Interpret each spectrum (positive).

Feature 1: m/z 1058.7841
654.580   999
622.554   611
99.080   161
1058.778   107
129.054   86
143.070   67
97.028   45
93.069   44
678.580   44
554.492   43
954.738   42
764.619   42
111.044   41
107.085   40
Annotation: Low-mass fragments fit 143.070 C7H11O3+, 129.054 C6H9O3+. No confident formula. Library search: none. Observed at 944 s.

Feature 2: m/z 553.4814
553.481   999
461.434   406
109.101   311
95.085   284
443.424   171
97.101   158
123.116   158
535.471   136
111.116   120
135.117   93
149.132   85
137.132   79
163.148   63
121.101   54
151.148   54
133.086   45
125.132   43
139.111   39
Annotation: Best ion formula, uncertain: C34H65O5+. Observed at 810 s.
Peaks:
95.085: C7H11+
97.101: C7H13+
109.101: C8H13+
111.116: C8H15+
121.101: C9H13+
123.116: C9H15+
125.132: C9H17+
135.117: C10H15+
137.132: C10H17+
139.111: C9H15O+
149.132: C11H17+
151.148: C11H19+
163.148: C12H19+
443.424: C31H55O+
461.434: C31H57O2+
535.471: C34H63O4+
553.481: C34H65O5+ (precursor)

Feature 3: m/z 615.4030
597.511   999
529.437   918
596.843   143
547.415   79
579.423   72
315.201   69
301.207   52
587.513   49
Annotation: Best ion formula, uncertain: C40H55O5+. This scan alone may not settle the call. Some main peaks are unassigned, so the spectrum may be mixed. Observed at 872 s.

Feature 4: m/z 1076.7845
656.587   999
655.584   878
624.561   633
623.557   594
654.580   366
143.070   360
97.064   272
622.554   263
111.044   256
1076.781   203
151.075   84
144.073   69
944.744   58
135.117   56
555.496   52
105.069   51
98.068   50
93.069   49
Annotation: Low-mass fragments fit 143.070 C7H11O3+, 135.117 C10H15+, 105.069 C8H9+. No confident formula. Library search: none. Observed at 880 s.

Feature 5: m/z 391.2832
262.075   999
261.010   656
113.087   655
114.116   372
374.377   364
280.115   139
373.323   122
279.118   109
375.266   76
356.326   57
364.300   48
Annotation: Ion formula C24H39O4+; adduct and structure open. This scan alone may not settle the call. Some main peaks are unassigned, so the spectrum may be mixed. Observed at 697 s.

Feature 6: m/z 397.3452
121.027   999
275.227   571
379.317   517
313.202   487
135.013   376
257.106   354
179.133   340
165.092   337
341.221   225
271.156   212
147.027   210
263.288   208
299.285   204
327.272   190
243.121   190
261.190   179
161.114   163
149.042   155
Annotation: Best ion formula, uncertain: C28H45O+. This scan alone may not settle the call. Some main peaks are unassigned, so the spectrum may be mixed. Observed at 1033 s.

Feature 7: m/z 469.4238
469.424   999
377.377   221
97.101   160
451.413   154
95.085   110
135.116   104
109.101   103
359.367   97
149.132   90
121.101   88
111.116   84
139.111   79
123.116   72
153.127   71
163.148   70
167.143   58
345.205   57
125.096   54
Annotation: A weak lead: MG 26:1, C29H56O4, [M+H]+. Estimated probability 0.61. Observed at 757 s.
Peaks:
95.085: C7H11+
97.101: C7H13+
109.101: C8H13+
111.116: C8H15+
121.101: C9H13+
123.116: C9H15+
125.096: C8H13O+
135.116: C10H15+
139.111: C9H15O+
149.132: C11H17+
153.127: C10H17O+
163.148: C12H19+
167.143: C11H19O+
359.367: C26H47+
377.377: C26H49O+
451.413: C29H55O3+
469.424: C29H57O4+ (precursor)

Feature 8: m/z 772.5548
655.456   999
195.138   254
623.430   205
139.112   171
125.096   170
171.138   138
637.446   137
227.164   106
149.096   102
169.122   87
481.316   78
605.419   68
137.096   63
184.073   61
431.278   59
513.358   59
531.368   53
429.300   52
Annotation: Low-mass fragments fit 171.138 C10H19O2+, 169.122 C10H17O2+, 149.096 C10H13O+, 139.112 C9H15O+, 137.096 C9H13O+, 125.096 C8H13O+. No confident formula. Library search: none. Observed at 707 s.

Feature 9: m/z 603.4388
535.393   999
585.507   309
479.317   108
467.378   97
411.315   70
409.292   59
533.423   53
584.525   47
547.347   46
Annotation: Best ion formula, uncertain: C40H59O4+. This scan alone may not settle the call. Estimated probability 0.69. Observed at 946 s.
Peaks:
479.317: C31H43O4+
535.393: C39H51O+

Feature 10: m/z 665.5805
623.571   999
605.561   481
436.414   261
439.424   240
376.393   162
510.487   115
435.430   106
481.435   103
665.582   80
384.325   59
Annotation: Best ion formula, uncertain: C40H77N2O5+. This scan alone may not settle the call. Estimated probability 0.69. Observed at 958 s.
Peaks:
376.393: C26H50N+
435.430: C28H55N2O+
436.414: C28H54NO2+
439.424: C27H55N2O2+
481.435: C29H57N2O3+
510.487: C32H64NO3+
605.561: C38H73N2O3+
623.571: C38H75N2O4+
665.582: C40H77N2O5+ (precursor)

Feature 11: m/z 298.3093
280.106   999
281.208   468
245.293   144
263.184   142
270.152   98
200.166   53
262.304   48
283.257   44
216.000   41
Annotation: Best ion formula, uncertain: C19H40NO+. Observed at 803 s.

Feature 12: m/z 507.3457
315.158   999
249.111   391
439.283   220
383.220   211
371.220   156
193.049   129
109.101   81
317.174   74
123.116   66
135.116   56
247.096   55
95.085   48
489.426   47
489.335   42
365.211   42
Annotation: Neutral losses: C5H8 to 439.283. Candidate ion formulas, none certain: C33H47O4+, score 0.90. If C33H47O4+: assigned ions: 489.335 C33H45O3+, 439.283 C28H39O4+, 383.220 C24H31O4+, 371.220 C23H31O4+, 365.211 C24H29O3+, 317.174 C19H25O4+, 315.158 C19H23O4+, 249.111 C14H17O4+, 247.096 C14H15O4+, 193.049 C10H9O4+, 135.116 C10H15+, 123.116 C9H15+, 109.101 C8H13+, 95.085 C7H11+. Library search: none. Observed at 631 s.

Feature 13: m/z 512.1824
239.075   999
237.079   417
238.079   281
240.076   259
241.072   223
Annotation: Candidate ion formulas, none certain: C20H31N3NaO11+, score 0.12. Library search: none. Observed at 755 s.

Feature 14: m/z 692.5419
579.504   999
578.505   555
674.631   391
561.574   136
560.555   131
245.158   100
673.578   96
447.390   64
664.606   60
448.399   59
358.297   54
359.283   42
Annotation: Reads as inorganic or metal-containing ion. Estimated probability 0.65. Observed at 720 s.

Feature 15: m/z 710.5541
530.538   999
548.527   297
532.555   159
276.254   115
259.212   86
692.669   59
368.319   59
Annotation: Best ion formula, uncertain: C41H76NO8+. This scan alone may not settle the call. Estimated probability 0.80. Observed at 1118 s.
Peaks:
276.254: C15H34NO3+

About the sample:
Source given for the study: soil microbial community
Instrument: LTQ Orbitrap Velos Pro
Study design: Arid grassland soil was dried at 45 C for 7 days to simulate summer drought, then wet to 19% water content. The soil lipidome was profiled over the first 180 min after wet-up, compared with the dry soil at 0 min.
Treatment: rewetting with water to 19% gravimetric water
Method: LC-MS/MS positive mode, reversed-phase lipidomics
Time: 30 min after wet-up
Material: arid grassland soil
Dataset: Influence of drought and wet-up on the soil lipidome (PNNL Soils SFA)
